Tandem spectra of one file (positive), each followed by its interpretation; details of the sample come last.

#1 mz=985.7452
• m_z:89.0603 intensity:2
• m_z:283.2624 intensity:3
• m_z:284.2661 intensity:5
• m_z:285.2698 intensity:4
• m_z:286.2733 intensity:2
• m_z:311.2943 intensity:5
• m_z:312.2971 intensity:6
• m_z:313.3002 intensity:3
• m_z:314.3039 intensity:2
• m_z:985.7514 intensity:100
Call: Fragments with one fitting formula: 89.0603 C4H9O2+. RT = 359 s

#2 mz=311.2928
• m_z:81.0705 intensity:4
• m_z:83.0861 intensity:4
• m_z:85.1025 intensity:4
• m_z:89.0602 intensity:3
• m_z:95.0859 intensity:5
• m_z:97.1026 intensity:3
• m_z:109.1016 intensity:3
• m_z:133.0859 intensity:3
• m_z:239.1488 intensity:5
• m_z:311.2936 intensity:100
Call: Ion formula probably C20H39O2+. RT = 361 s

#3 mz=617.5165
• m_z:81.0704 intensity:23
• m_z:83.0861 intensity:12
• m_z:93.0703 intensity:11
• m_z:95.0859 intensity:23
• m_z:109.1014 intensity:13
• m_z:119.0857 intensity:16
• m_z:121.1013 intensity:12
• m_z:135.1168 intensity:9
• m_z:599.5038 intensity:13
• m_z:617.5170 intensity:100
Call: Ion formula probably C39H69O5+. Estimated probability 0.70. RT = 365 s.
Fragment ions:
81.0704 C6H9+
83.0861 C6H11+
93.0703 C7H9+
95.0859 C7H11+
109.1014 C8H13+
119.0857 C9H11+
135.1168 C10H15+
599.5038 C39H67O4+
617.5170 C39H69O5+ (precursor)

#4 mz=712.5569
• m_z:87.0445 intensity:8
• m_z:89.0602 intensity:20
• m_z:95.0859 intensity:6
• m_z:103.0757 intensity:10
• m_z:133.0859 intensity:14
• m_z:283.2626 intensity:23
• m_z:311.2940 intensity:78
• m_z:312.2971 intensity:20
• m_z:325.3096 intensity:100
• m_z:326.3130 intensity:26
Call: Ion formula probably C37H78NO11+. Estimated probability 0.69. RT = 366 s.
Fragment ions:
87.0445 C4H7O2+
95.0859 C7H11+
103.0757 C5H11O2+
283.2626 C18H35O2+
311.2940 C20H39O2+
325.3096 C21H41O2+
Possible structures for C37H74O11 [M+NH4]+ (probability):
CCCCCCCCCCCCCCCCCCC(=O)OCCOCCOCCOCCOCCOCCOCCOCCOCCO 0.44
something else 0.56

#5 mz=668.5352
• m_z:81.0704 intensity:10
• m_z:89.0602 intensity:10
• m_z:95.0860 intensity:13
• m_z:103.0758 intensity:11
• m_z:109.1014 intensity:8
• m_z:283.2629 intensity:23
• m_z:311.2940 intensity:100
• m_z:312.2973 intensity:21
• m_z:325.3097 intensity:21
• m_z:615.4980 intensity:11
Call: Formula candidates: C41H70N3O4+, score 0.21. Fragments with one fitting formula: 109.1014 C8H13+, 103.0758 C5H11O2+, 95.0860 C7H11+, 89.0602 C4H9O2+, 81.0704 C6H9+. RT = 368 s

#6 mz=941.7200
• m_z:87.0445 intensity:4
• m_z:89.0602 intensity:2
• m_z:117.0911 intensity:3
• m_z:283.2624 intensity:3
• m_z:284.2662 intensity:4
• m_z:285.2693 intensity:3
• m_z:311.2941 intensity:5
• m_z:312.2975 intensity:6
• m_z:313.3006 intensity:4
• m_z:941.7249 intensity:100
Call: Ion formula probably C52H102NaO12+. RT = 370 s

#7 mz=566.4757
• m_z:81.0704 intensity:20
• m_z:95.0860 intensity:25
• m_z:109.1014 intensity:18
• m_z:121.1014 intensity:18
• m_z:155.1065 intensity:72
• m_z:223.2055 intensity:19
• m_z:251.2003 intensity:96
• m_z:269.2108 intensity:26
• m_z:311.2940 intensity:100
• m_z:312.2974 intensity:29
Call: Formula candidates: C34H64NO5+, score 0.55. Assuming C34H64NO5+: assigned ions: 311.2940 C20H39O2+, 269.2108 C16H29O3+, 251.2003 C16H27O2+, 223.2055 C15H27O+, 155.1065 C9H15O2+, 109.1014 C8H13+, 95.0860 C7H11+, 81.0704 C6H9+. RT = 374 s

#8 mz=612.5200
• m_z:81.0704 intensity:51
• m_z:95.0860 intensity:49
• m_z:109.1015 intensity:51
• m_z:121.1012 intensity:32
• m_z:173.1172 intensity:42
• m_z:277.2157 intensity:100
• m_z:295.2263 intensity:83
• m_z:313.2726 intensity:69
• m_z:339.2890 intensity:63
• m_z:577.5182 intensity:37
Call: Ion C36H70NO6+, likely [M+NH4]+ of C36H66O6; structure open. Estimated probability 0.88. RT = 376 s.
Fragment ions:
81.0704 C6H9+
95.0860 C7H11+
109.1015 C8H13+
173.1172 C9H17O3+
277.2157 C18H29O2+
295.2263 C18H31O3+
339.2890 C21H39O3+

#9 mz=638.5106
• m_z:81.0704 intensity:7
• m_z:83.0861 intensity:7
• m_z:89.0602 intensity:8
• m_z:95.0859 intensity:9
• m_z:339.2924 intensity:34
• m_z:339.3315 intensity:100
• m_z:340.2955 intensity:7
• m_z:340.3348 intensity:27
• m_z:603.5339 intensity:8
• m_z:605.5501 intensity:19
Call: Fragments with one fitting formula: 95.0859 C7H11+, 89.0602 C4H9O2+, 83.0861 C6H11+, 81.0704 C6H9+. RT = 376 s

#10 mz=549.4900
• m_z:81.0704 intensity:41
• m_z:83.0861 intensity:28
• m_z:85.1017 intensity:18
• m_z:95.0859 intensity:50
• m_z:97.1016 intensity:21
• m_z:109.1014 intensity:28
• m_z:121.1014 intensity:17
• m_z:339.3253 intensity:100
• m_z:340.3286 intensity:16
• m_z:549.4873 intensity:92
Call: Ion formula probably C35H65O4+. A better scan would help confirm this. Estimated probability 0.56. RT = 377 s.
Fragment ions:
81.0704 C6H9+
83.0861 C6H11+
85.1017 C6H13+
95.0859 C7H11+
97.1016 C7H13+
109.1014 C8H13+
339.3253 C22H43O2+
549.4873 C35H65O4+ (precursor)

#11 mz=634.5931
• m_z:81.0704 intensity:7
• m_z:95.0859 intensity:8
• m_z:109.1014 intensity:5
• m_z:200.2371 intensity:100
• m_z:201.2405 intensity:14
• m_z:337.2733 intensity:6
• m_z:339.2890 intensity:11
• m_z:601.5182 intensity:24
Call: Formula candidates: C44H76NO+, score 0.15. Fragments with one fitting formula: 95.0859 C7H11+, 81.0704 C6H9+. RT = 384 s

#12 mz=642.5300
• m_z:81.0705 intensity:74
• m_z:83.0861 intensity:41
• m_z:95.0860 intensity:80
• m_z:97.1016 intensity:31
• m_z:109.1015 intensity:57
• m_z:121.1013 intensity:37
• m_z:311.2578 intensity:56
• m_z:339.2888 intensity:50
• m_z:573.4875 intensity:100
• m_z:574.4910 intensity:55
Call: Ion formula probably C37H72NO7+. Estimated probability 0.56. RT = 385 s.
Fragment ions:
81.0705 C6H9+
83.0861 C6H11+
95.0860 C7H11+
97.1016 C7H13+
109.1015 C8H13+
311.2578 C19H35O3+
339.2888 C21H39O3+

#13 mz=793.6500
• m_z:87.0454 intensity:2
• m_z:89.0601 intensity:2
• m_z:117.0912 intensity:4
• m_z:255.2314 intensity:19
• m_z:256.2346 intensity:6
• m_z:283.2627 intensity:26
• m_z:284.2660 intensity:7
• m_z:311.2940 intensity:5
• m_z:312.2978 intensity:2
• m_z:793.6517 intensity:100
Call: Fragments with one fitting formula: 117.0912 C6H13O2+, 89.0601 C4H9O2+. RT = 388 s

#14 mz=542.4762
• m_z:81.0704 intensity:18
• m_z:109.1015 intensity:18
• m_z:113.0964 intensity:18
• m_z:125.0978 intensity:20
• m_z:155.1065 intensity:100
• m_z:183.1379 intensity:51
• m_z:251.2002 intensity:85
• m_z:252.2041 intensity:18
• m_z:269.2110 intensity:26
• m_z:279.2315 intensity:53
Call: Formula candidates: C32H64NO5+, score 0.59. If right, neutral C32H60O5, [M+NH4]+. Assuming C32H64NO5+: fragments: 279.2315 C18H31O2+, 269.2110 C16H29O3+, 251.2002 C16H27O2+, 183.1379 C11H19O2+, 155.1065 C9H15O2+, 113.0964 C7H13O+, 109.1015 C8H13+, 81.0704 C6H9+. RT = 390 s

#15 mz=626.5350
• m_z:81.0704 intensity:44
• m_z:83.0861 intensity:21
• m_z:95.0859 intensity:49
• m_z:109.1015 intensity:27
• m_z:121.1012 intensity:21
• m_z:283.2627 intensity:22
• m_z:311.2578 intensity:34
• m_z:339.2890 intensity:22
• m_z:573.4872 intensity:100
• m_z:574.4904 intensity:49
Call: Ion C37H72NO6+, likely [M+NH4]+ of C37H68O6; structure open. Estimated probability 0.92. RT = 391 s.
Fragment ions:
81.0704 C6H9+
83.0861 C6H11+
95.0859 C7H11+
109.1015 C8H13+
283.2627 C18H35O2+
311.2578 C19H35O3+
339.2890 C21H39O3+
573.4872 C37H65O4+

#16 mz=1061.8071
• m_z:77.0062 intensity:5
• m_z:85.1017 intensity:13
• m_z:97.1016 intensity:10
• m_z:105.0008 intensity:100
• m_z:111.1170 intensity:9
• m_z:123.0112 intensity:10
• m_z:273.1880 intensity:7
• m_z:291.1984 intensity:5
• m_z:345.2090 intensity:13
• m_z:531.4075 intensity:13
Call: Ion formula probably C60H117O10S2+. Estimated probability 0.58. RT = 394 s.
Fragment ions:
77.0062 C2H5OS+
85.1017 C6H13+
97.1016 C7H13+
105.0008 C3H5O2S+
111.1170 C8H15+
123.0112 C3H7O3S+
273.1880 C15H29O2S+
291.1984 C15H31O3S+
345.2090 C18H33O4S+
Possible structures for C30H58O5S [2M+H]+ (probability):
Didodecyl 3,3'-sulphinylbispropionate, CCCCCCCCCCCCOC(=O)CC[S+]([O-])CCC(=O)OCCCCCCCCCCCC 0.30
something else 0.70

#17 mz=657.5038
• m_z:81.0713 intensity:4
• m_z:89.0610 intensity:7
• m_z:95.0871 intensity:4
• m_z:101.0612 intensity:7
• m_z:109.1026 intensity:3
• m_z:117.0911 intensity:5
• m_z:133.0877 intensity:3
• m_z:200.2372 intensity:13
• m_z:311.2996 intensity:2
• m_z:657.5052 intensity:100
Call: Composition C39H70NaO6+; not identified further. This ion alone may not settle the call. RT = 397 s

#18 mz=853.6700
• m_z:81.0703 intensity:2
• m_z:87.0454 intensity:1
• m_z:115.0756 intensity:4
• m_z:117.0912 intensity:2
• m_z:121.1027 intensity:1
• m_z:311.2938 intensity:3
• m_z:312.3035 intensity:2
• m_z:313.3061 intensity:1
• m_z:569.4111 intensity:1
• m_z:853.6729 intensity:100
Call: Ion formula probably C48H94NaO10+. A better scan would help confirm this. RT = 401 s

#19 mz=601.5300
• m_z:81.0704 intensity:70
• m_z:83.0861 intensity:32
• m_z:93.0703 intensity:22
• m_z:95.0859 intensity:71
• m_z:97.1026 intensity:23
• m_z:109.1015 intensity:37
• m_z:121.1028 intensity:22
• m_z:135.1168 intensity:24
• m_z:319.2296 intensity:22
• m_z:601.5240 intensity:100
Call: Formula candidates: C38H69N2O3+, score 0.62; C36H74O4P+, score 0.37. If right, neutral C38H68N2O3, [M+H]+. Assuming C38H69N2O3+: main product ions: 135.1168 C10H15+, 109.1015 C8H13+, 95.0859 C7H11+, 93.0703 C7H9+, 83.0861 C6H11+, 81.0704 C6H9+. RT = 401 s

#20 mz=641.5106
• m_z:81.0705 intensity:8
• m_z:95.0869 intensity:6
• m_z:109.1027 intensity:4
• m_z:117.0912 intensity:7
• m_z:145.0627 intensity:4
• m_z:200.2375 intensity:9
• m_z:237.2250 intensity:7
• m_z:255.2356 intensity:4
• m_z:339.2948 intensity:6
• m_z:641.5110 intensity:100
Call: Composition C39H70NaO5+; not identified further. This ion alone may not settle the call. RT = 403 s

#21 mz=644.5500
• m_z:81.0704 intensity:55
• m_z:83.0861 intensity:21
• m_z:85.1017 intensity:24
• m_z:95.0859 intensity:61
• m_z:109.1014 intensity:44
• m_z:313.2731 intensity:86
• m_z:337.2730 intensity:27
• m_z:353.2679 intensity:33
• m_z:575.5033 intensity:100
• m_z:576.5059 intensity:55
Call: Fragments with one fitting formula: 109.1014 C8H13+, 95.0859 C7H11+, 85.1017 C6H13+, 83.0861 C6H11+, 81.0704 C6H9+. RT = 403 s

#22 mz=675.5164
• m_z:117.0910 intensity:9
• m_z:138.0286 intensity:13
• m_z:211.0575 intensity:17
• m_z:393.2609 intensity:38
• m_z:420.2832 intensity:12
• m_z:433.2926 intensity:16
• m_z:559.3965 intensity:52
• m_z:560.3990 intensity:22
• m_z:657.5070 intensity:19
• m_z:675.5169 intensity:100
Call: Ion formula probably C39H72NaO7+. RT = 404 s.
Fragment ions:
117.0910 C6H13O2+
211.0575 C8H12NaO5+
393.2609 C21H38NaO5+
433.2926 C24H42NaO5+
559.3965 C32H56NaO6+
657.5070 C39H70NaO6+
675.5169 C39H72NaO7+ (precursor)

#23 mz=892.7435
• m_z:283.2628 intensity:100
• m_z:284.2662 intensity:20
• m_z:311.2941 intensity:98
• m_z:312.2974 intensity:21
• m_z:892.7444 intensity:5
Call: Likely CCCCCCCCCCCCCCCCCC(=O)OCCOCCOCCOCCOCCOCCOCCOCCOC(=O)CCCCCCCCCCCCCCC or a close isomer (C50H98O11, [M+NH4]+). Likely class: Glycerolipids. Estimated probability 0.75. RT = 406 s.
Fragment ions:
283.2628 C18H35O2+
311.2941 C20H39O2+
892.7444 C50H102NO11+ (precursor)
Possible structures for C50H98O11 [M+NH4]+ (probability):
CCCCCCCCCCCCCCCCCC(=O)OCCOCCOCCOCCOCCOCCOCCOCCOC(=O)CCCCCCCCCCCCCCC 0.75
something else 0.25

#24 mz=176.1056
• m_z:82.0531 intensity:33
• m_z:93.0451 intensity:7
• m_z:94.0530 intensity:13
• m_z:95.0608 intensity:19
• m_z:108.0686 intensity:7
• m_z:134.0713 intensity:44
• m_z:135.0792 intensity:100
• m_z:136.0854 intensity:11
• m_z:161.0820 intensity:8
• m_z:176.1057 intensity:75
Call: Fragments with one fitting formula: 134.0713 C7H8N3+. RT = 407 s

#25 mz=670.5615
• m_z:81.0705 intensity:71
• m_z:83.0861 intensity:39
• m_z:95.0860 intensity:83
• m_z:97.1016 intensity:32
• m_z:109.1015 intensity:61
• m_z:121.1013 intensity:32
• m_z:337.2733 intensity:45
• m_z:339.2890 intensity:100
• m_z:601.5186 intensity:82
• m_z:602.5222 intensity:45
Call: Ion formula probably C39H76NO7+. RT = 408 s.
Fragment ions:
81.0705 C6H9+
83.0861 C6H11+
95.0860 C7H11+
97.1016 C7H13+
109.1015 C8H13+
337.2733 C21H37O3+
339.2890 C21H39O3+

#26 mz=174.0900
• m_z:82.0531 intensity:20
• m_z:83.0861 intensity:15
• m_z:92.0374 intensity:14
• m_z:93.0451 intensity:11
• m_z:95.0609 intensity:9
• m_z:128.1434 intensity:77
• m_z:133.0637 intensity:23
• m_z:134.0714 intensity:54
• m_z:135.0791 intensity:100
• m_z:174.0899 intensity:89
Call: Fragments with one fitting formula: 134.0714 C7H8N3+, 95.0609 C5H7N2+, 83.0861 C6H11+. RT = 411 s

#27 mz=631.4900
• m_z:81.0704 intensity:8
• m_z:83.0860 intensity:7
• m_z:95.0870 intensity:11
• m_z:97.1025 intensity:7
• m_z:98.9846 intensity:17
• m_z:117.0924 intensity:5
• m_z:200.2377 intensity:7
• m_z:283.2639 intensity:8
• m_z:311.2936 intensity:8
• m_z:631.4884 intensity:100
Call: Fragments with one fitting formula: 83.0860 C6H11+, 81.0704 C6H9+. RT = 414 s

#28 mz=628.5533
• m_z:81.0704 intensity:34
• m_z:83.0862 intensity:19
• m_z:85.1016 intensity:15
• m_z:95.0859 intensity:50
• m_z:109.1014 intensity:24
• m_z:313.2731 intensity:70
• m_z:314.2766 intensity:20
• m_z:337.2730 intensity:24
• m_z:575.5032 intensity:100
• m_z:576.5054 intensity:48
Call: Fragments with one fitting formula: 109.1014 C8H13+, 95.0859 C7H11+, 85.1016 C6H13+, 83.0862 C6H11+, 81.0704 C6H9+. RT = 417 s

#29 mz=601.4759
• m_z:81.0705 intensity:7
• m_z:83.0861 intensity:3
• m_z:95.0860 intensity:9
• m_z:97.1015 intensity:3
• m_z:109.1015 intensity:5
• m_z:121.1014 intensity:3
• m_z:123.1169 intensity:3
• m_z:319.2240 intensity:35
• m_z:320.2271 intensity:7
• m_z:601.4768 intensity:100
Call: Fragments with one fitting formula: 123.1169 C9H15+, 109.1015 C8H13+, 97.1015 C7H13+, 95.0860 C7H11+, 83.0861 C6H11+, 81.0705 C6H9+. RT = 418 s

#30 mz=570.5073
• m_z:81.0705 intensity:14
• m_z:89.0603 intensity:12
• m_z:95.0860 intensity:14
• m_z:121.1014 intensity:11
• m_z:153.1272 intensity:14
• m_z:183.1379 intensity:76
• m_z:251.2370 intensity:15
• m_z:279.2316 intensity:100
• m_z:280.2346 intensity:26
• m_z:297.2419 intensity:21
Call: Ion C34H68NO5+, likely [M+NH4]+ of C34H64O5; structure open. Estimated probability 0.87. RT = 418 s.
Fragment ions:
81.0705 C6H9+
95.0860 C7H11+
153.1272 C10H17O+
183.1379 C11H19O2+
251.2370 C17H31O+
279.2316 C18H31O2+
297.2419 C18H33O3+

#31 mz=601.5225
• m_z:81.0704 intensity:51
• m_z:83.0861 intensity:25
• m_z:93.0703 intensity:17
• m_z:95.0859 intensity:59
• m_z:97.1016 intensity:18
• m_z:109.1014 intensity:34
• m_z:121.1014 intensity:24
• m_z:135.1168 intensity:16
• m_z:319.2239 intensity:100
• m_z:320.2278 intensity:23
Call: Fragments with one fitting formula: 135.1168 C10H15+, 109.1014 C8H13+, 97.1016 C7H13+, 95.0859 C7H11+, 93.0703 C7H9+, 83.0861 C6H11+, 81.0704 C6H9+. RT = 422 s

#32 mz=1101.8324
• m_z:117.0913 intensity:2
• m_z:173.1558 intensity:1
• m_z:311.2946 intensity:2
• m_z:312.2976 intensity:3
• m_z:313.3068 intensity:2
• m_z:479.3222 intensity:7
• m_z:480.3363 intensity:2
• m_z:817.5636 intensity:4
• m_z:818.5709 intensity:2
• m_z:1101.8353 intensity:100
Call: Fragments with one fitting formula: 117.0913 C6H13O2+. RT = 425 s

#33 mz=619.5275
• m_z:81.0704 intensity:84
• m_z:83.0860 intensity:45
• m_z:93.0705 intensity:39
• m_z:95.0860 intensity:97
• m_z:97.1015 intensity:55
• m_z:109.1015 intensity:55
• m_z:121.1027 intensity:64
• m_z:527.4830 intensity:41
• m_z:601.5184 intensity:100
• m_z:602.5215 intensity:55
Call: Ion formula probably C39H71O5+. RT = 426 s.
Fragment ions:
81.0704 C6H9+
83.0860 C6H11+
93.0705 C7H9+
95.0860 C7H11+
97.1015 C7H13+
109.1015 C8H13+
527.4830 C36H63O2+
601.5184 C39H69O4+

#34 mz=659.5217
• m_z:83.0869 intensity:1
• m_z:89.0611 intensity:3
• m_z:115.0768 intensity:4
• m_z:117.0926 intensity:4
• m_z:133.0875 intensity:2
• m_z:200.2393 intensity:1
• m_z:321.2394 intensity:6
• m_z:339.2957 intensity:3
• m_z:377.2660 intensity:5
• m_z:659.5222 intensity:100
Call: Ion formula probably C39H72NaO6+. RT = 427 s

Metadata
Species: Homo sapiens
MS platform: Q Exactive
Preparation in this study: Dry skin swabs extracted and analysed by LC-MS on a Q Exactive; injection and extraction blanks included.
Time: 18 days since placement
Clinical group: post rupture
Material: skin swab, left hip (dry swab)
Title: Swabs from Forensics Body Decomposition Project
